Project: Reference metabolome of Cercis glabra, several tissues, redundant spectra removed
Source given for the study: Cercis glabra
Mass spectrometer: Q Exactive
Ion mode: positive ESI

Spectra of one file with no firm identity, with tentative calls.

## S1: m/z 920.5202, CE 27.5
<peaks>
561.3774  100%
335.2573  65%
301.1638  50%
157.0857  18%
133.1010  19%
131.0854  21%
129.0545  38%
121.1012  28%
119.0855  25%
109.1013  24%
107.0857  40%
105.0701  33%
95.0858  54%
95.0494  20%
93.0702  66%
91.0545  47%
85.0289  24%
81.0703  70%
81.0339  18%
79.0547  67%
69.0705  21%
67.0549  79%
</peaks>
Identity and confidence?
Ion formula probably C45H78NO18+. Estimated probability 0.63.
Annotated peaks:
  561.3774: C33H53O7+
  335.2573: C21H35O3+
  301.1638: C15H25O6+
  157.0857: C8H13O3+
  133.1010: C10H13+
  131.0854: C10H11+
  129.0545: C6H9O3+
  121.1012: C9H13+
  119.0855: C9H11+
  109.1013: C8H13+
  107.0857: C8H11+
  105.0701: C8H9+
  95.0858: C7H11+
  95.0494: C6H7O+
  93.0702: C7H9+
  91.0545: C7H7+
  85.0289: C4H5O2+
  81.0703: C6H9+
  81.0339: C5H5O+
  79.0547: C6H7+
  69.0705: C5H9+
  67.0549: C5H7+

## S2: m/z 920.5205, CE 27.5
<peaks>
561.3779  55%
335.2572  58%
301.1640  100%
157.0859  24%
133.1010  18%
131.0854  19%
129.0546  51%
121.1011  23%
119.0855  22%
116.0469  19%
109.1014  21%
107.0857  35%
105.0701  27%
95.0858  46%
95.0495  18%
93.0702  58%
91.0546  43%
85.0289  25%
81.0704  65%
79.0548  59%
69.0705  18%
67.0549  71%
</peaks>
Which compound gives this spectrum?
Ion formula probably C45H78NO18+. Estimated probability 0.63.
Annotated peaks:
  561.3779: C33H53O7+
  335.2572: C21H35O3+
  301.1640: C15H25O6+
  157.0859: C8H13O3+
  133.1010: C10H13+
  131.0854: C10H11+
  129.0546: C6H9O3+
  121.1011: C9H13+
  119.0855: C9H11+
  109.1014: C8H13+
  107.0857: C8H11+
  105.0701: C8H9+
  95.0858: C7H11+
  95.0495: C6H7O+
  93.0702: C7H9+
  91.0546: C7H7+
  85.0289: C4H5O2+
  81.0704: C6H9+
  79.0548: C6H7+
  69.0705: C5H9+
  67.0549: C5H7+

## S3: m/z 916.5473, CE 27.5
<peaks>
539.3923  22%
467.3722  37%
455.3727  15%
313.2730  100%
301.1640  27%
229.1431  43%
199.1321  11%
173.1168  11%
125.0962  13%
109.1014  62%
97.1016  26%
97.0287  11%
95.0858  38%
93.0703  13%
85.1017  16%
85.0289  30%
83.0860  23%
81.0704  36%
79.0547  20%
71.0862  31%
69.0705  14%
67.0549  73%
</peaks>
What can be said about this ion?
Small ions: 125.0962 C8H13O+, 109.1014 C8H13+, 97.1016 C7H13+, 97.0287 C5H5O2+, 95.0858 C7H11+, 93.0703 C7H9+, 85.1017 C6H13+, 85.0289 C4H5O2+, 83.0860 C6H11+, 81.0704 C6H9+, 79.0547 C6H7+, 71.0862 C5H11+, 69.0705 C5H9+, 67.0549 C5H7+. Formula: undetermined. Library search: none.

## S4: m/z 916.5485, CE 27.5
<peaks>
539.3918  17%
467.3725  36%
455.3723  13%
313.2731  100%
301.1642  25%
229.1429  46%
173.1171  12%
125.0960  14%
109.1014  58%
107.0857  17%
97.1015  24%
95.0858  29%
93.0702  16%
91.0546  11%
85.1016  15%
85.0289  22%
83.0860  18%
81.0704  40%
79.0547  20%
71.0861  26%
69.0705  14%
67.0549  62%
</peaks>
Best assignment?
Small ions: 125.0960 C8H13O+, 109.1014 C8H13+, 107.0857 C8H11+, 97.1015 C7H13+, 95.0858 C7H11+, 93.0702 C7H9+, 91.0546 C7H7+, 85.1016 C6H13+, 85.0289 C4H5O2+, 83.0860 C6H11+, 81.0704 C6H9+, 79.0547 C6H7+, 71.0861 C5H11+, 69.0705 C5H9+, 67.0549 C5H7+. Formula: undetermined. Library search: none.

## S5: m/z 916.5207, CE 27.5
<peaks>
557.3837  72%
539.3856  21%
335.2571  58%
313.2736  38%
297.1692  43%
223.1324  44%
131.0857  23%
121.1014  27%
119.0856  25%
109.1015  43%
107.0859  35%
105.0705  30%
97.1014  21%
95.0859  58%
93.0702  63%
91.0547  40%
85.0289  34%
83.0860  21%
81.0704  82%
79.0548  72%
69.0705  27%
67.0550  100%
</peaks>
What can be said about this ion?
C46H78NO17+; most likely C46H74O17 as [M+NH4]+. No structure assigned. Estimated probability 0.81.
Annotated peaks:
  557.3837: C34H53O6+
  335.2571: C21H35O3+
  313.2736: C19H37O3+
  297.1692: C16H25O5+
  223.1324: C13H19O3+
  131.0857: C10H11+
  121.1014: C9H13+
  119.0856: C9H11+
  109.1015: C8H13+
  107.0859: C8H11+
  105.0705: C8H9+
  97.1014: C7H13+
  95.0859: C7H11+
  93.0702: C7H9+
  91.0547: C7H7+
  85.0289: C4H5O2+
  83.0860: C6H11+
  81.0704: C6H9+
  79.0548: C6H7+
  69.0705: C5H9+
  67.0550: C5H7+

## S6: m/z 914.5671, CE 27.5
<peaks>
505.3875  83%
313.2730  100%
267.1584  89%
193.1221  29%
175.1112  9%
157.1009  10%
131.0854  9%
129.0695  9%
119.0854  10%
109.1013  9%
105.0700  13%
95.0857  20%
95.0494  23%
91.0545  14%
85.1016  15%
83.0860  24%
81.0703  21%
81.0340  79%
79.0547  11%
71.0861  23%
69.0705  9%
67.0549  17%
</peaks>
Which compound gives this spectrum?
Small ions: 157.1009 C12H13+, 131.0854 C10H11+, 129.0695 C10H9+, 119.0854 C9H11+, 109.1013 C8H13+, 105.0700 C8H9+, 95.0857 C7H11+, 95.0494 C6H7O+, 91.0545 C7H7+, 85.1016 C6H13+, 83.0860 C6H11+, 81.0703 C6H9+, 81.0340 C5H5O+, 79.0547 C6H7+, 71.0861 C5H11+, 69.0705 C5H9+, 67.0549 C5H7+. Formula: undetermined. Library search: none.

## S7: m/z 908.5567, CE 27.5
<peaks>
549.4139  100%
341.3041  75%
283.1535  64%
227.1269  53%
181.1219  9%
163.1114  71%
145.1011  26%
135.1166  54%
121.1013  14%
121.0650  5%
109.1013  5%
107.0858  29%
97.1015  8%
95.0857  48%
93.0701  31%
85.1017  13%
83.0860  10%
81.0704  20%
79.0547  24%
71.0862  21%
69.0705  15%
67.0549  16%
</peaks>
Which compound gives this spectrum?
C45H82NO17+; most likely C45H78O17 as [M+NH4]+. No structure assigned. Estimated probability 0.76.
Annotated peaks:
  549.4139: C33H57O6+
  341.3041: C21H41O3+
  283.1535: C15H23O5+
  181.1219: C11H17O2+
  163.1114: C11H15O+
  145.1011: C11H13+
  135.1166: C10H15+
  121.1013: C9H13+
  121.0650: C8H9O+
  109.1013: C8H13+
  107.0858: C8H11+
  97.1015: C7H13+
  95.0857: C7H11+
  93.0701: C7H9+
  85.1017: C6H13+
  83.0860: C6H11+
  81.0704: C6H9+
  79.0547: C6H7+
  71.0862: C5H11+
  69.0705: C5H9+
  67.0549: C5H7+

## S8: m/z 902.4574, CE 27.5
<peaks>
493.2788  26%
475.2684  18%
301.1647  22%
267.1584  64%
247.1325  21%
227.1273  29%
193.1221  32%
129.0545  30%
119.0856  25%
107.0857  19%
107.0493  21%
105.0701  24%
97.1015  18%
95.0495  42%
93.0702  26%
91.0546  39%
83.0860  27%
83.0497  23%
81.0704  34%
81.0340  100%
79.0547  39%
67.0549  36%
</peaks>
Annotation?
Small ions: 129.0545 C6H9O3+, 119.0856 C9H11+, 107.0857 C8H11+, 107.0493 C7H7O+, 105.0701 C8H9+, 97.1015 C7H13+, 95.0495 C6H7O+, 93.0702 C7H9+, 91.0546 C7H7+, 83.0860 C6H11+, 83.0497 C5H7O+, 81.0704 C6H9+, 81.0340 C5H5O+, 79.0547 C6H7+, 67.0549 C5H7+. Formula: undetermined. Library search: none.

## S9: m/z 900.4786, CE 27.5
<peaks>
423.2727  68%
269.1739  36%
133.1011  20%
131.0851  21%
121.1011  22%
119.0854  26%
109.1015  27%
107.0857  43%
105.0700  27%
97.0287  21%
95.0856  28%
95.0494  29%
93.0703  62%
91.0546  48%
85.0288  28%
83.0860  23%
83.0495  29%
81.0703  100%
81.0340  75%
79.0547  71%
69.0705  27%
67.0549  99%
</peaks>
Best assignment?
Small ions: 133.1011 C10H13+, 131.0851 C10H11+, 121.1011 C9H13+, 119.0854 C9H11+, 109.1015 C8H13+, 107.0857 C8H11+, 105.0700 C8H9+, 97.0287 C5H5O2+, 95.0856 C7H11+, 95.0494 C6H7O+, 93.0703 C7H9+, 91.0546 C7H7+, 85.0288 C4H5O2+, 83.0860 C6H11+, 83.0495 C5H7O+, 81.0703 C6H9+, 81.0340 C5H5O+, 79.0547 C6H7+, 69.0705 C5H9+, 67.0549 C5H7+. Formula: undetermined. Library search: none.

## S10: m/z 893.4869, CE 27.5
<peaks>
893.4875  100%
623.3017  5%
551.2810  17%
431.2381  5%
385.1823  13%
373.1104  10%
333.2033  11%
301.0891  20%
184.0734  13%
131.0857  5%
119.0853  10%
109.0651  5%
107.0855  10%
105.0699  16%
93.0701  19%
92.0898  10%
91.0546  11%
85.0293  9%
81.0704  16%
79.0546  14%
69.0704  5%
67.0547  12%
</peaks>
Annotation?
Small ions: 131.0857 C10H11+, 119.0853 C9H11+, 109.0651 C7H9O+, 107.0855 C8H11+, 105.0699 C8H9+, 93.0701 C7H9+, 91.0546 C7H7+, 81.0704 C6H9+, 79.0546 C6H7+, 69.0704 C5H9+, 67.0547 C5H7+. Formula: undetermined. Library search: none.

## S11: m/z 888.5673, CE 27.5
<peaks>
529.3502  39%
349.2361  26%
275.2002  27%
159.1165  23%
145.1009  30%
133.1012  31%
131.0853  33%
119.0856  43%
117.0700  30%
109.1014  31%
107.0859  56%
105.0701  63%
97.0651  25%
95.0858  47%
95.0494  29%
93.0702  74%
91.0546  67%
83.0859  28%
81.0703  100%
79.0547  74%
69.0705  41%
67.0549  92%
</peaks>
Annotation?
Small ions: 159.1165 C12H15+, 145.1009 C11H13+, 133.1012 C10H13+, 131.0853 C10H11+, 119.0856 C9H11+, 117.0700 C9H9+, 109.1014 C8H13+, 107.0859 C8H11+, 105.0701 C8H9+, 97.0651 C6H9O+, 95.0858 C7H11+, 95.0494 C6H7O+, 93.0702 C7H9+, 91.0546 C7H7+, 83.0859 C6H11+, 81.0703 C6H9+, 79.0547 C6H7+, 69.0705 C5H9+, 67.0549 C5H7+. Formula: undetermined. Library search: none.

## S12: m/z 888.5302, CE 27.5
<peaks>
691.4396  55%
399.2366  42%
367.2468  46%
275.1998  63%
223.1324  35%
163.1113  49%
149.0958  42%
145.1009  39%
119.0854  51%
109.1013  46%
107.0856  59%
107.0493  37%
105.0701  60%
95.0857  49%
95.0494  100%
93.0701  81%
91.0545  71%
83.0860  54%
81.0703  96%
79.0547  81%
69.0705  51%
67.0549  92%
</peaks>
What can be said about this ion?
Small ions: 145.1009 C11H13+, 119.0854 C9H11+, 109.1013 C8H13+, 107.0856 C8H11+, 107.0493 C7H7O+, 105.0701 C8H9+, 95.0857 C7H11+, 95.0494 C6H7O+, 93.0701 C7H9+, 91.0545 C7H7+, 83.0860 C6H11+, 81.0703 C6H9+, 79.0547 C6H7+, 69.0705 C5H9+, 67.0549 C5H7+. Formula: undetermined. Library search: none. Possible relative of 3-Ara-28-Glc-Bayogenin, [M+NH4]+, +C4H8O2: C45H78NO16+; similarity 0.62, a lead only.

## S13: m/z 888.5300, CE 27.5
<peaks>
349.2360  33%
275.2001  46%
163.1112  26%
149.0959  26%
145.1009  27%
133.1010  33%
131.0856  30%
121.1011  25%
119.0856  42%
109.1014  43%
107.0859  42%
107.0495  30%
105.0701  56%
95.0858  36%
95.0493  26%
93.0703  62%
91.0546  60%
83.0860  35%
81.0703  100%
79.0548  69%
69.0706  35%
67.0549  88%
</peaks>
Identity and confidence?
Small ions: 145.1009 C11H13+, 133.1010 C10H13+, 131.0856 C10H11+, 121.1011 C9H13+, 119.0856 C9H11+, 109.1014 C8H13+, 107.0859 C8H11+, 107.0495 C7H7O+, 105.0701 C8H9+, 95.0858 C7H11+, 95.0493 C6H7O+, 93.0703 C7H9+, 91.0546 C7H7+, 83.0860 C6H11+, 81.0703 C6H9+, 79.0548 C6H7+, 69.0706 C5H9+, 67.0549 C5H7+. Formula: undetermined. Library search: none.

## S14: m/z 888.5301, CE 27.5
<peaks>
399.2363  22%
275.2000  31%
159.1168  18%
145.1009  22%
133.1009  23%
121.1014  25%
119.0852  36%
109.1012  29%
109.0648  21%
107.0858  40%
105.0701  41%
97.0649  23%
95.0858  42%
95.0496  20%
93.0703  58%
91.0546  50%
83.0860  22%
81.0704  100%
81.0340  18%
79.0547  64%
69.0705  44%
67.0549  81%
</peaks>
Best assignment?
Small ions: 159.1168 C12H15+, 145.1009 C11H13+, 133.1009 C10H13+, 121.1014 C9H13+, 119.0852 C9H11+, 109.1012 C8H13+, 109.0648 C7H9O+, 107.0858 C8H11+, 105.0701 C8H9+, 97.0649 C6H9O+, 95.0858 C7H11+, 95.0496 C6H7O+, 93.0703 C7H9+, 91.0546 C7H7+, 83.0860 C6H11+, 81.0704 C6H9+, 81.0340 C5H5O+, 79.0547 C6H7+, 69.0705 C5H9+, 67.0549 C5H7+. Formula: undetermined. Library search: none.

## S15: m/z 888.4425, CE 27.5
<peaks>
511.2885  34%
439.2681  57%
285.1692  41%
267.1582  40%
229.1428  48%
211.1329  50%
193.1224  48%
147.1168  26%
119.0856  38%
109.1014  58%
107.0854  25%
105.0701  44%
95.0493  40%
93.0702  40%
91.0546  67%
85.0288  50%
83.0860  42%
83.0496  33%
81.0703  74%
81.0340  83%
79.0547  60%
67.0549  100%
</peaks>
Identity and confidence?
Small ions: 147.1168 C11H15+, 119.0856 C9H11+, 109.1014 C8H13+, 107.0854 C8H11+, 105.0701 C8H9+, 95.0493 C6H7O+, 93.0702 C7H9+, 91.0546 C7H7+, 85.0288 C4H5O2+, 83.0860 C6H11+, 83.0496 C5H7O+, 81.0703 C6H9+, 81.0340 C5H5O+, 79.0547 C6H7+, 67.0549 C5H7+. Formula: undetermined. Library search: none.

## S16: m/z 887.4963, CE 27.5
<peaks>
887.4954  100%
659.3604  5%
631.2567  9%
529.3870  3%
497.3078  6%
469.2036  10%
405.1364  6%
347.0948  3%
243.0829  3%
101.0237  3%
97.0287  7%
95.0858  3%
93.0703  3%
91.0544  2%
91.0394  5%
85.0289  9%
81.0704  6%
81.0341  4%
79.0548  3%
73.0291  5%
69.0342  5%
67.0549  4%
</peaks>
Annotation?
C43H76NaO17+; most likely C43H76O17 as [M+Na]+. No structure assigned. Estimated probability 0.76.
Annotated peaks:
  887.4954: C43H76NaO17+ (precursor)
  659.3604: C31H56NaO13+
  631.2567: C27H44NaO15+
  497.3078: C25H46NaO8+
  469.2036: C21H34NaO10+
  405.1364: C15H26NaO11+
  347.0948: C12H20NaO10+
  101.0237: C4H5O3+
  97.0287: C5H5O2+
  95.0858: C7H11+
  93.0703: C7H9+
  91.0544: C7H7+
  91.0394: C3H7O3+
  85.0289: C4H5O2+
  81.0704: C6H9+
  81.0341: C5H5O+
  79.0548: C6H7+
  73.0291: C3H5O2+
  69.0342: C4H5O+
  67.0549: C5H7+

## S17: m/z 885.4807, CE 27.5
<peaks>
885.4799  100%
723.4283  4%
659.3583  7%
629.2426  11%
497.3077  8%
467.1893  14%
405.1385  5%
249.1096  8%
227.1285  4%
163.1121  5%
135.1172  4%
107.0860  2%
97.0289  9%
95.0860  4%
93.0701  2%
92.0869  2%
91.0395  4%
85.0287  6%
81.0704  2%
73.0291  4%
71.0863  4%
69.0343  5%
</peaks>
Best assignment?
C43H74NaO17+; most likely C43H74O17 as [M+Na]+. No structure assigned. Estimated probability 0.80.
Annotated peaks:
  885.4799: C43H74NaO17+ (precursor)
  723.4283: C37H64NaO12+
  629.2426: C27H42NaO15+
  497.3077: C25H46NaO8+
  467.1893: C21H32NaO10+
  249.1096: C12H18NaO4+
  227.1285: C12H19O4+
  163.1121: C11H15O+
  135.1172: C10H15+
  107.0860: C8H11+
  97.0289: C5H5O2+
  95.0860: C7H11+
  93.0701: C7H9+
  91.0395: C3H7O3+
  85.0287: C4H5O2+
  81.0704: C6H9+
  73.0291: C3H5O2+
  71.0863: C5H11+
  69.0343: C4H5O+

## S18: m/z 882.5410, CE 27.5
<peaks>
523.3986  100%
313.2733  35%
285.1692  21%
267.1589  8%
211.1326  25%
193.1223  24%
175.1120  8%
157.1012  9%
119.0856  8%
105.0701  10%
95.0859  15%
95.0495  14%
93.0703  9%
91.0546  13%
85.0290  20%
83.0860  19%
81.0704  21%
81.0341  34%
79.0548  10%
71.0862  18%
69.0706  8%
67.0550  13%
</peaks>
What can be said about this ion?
C43H80NO17+; most likely C43H76O17 as [M+NH4]+. No structure assigned. Estimated probability 0.81.
Annotated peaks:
  523.3986: C31H55O6+
  313.2733: C19H37O3+
  285.1692: C15H25O5+
  267.1589: C15H23O4+
  211.1326: C12H19O3+
  193.1223: C12H17O2+
  175.1120: C12H15O+
  157.1012: C12H13+
  119.0856: C9H11+
  105.0701: C8H9+
  95.0859: C7H11+
  95.0495: C6H7O+
  93.0703: C7H9+
  91.0546: C7H7+
  85.0290: C4H5O2+
  83.0860: C6H11+
  81.0704: C6H9+
  81.0341: C5H5O+
  79.0548: C6H7+
  71.0862: C5H11+
  69.0706: C5H9+
  67.0550: C5H7+

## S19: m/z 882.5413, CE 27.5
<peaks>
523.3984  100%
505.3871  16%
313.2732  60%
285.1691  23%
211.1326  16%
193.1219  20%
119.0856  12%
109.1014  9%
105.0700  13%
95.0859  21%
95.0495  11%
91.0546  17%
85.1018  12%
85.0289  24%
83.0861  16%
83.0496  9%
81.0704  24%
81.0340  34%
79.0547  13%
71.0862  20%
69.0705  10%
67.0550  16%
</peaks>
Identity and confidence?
C43H80NO17+; most likely C43H76O17 as [M+NH4]+. No structure assigned. Estimated probability 0.81.
Annotated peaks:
  523.3984: C31H55O6+
  505.3871: C31H53O5+
  313.2732: C19H37O3+
  285.1691: C15H25O5+
  211.1326: C12H19O3+
  193.1219: C12H17O2+
  119.0856: C9H11+
  109.1014: C8H13+
  105.0700: C8H9+
  95.0859: C7H11+
  95.0495: C6H7O+
  91.0546: C7H7+
  85.1018: C6H13+
  85.0289: C4H5O2+
  83.0861: C6H11+
  83.0496: C5H7O+
  81.0704: C6H9+
  81.0340: C5H5O+
  79.0547: C6H7+
  71.0862: C5H11+
  69.0705: C5H9+
  67.0550: C5H7+

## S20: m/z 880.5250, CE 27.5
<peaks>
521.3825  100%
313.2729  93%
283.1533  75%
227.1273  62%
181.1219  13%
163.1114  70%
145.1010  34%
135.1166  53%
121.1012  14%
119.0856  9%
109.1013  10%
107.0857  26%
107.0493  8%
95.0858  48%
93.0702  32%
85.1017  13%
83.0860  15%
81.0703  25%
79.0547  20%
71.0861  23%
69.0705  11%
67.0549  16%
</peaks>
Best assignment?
C43H78NO17+; most likely C43H74O17 as [M+NH4]+. No structure assigned. Estimated probability 0.76.
Annotated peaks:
  521.3825: C31H53O6+
  313.2729: C19H37O3+
  283.1533: C15H23O5+
  227.1273: C12H19O4+
  181.1219: C11H17O2+
  163.1114: C11H15O+
  145.1010: C11H13+
  135.1166: C10H15+
  121.1012: C9H13+
  119.0856: C9H11+
  109.1013: C8H13+
  107.0857: C8H11+
  107.0493: C7H7O+
  95.0858: C7H11+
  93.0702: C7H9+
  85.1017: C6H13+
  83.0860: C6H11+
  81.0703: C6H9+
  79.0547: C6H7+
  71.0861: C5H11+
  69.0705: C5H9+
  67.0549: C5H7+

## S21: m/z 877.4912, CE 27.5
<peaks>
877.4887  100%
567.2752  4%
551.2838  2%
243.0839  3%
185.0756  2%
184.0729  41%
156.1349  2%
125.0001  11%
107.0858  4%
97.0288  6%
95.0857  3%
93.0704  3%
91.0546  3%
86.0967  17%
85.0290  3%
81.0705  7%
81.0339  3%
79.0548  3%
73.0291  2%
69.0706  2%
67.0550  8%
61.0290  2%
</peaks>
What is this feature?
Small ions: 107.0858 C8H11+, 97.0288 C5H5O2+, 95.0857 C7H11+, 93.0704 C7H9+, 91.0546 C7H7+, 86.0967 C5H12N+, 85.0290 C4H5O2+, 81.0705 C6H9+, 81.0339 C5H5O+, 79.0548 C6H7+, 73.0291 C3H5O2+, 69.0706 C5H9+, 67.0550 C5H7+. Formula: undetermined. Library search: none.

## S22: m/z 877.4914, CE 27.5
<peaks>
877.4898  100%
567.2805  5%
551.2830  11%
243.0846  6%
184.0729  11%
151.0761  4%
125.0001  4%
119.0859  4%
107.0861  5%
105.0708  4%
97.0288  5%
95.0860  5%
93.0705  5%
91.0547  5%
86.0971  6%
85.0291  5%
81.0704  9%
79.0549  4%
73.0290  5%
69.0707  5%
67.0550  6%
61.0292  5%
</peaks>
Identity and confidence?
Small ions: 151.0761 C9H11O2+, 119.0859 C9H11+, 107.0861 C8H11+, 97.0288 C5H5O2+, 95.0860 C7H11+, 93.0705 C7H9+, 91.0547 C7H7+, 86.0971 C5H12N+, 85.0291 C4H5O2+, 81.0704 C6H9+, 79.0549 C6H7+, 73.0290 C3H5O2+, 69.0707 C5H9+, 67.0550 C5H7+, 61.0292 C2H5O2+. Formula: undetermined. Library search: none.
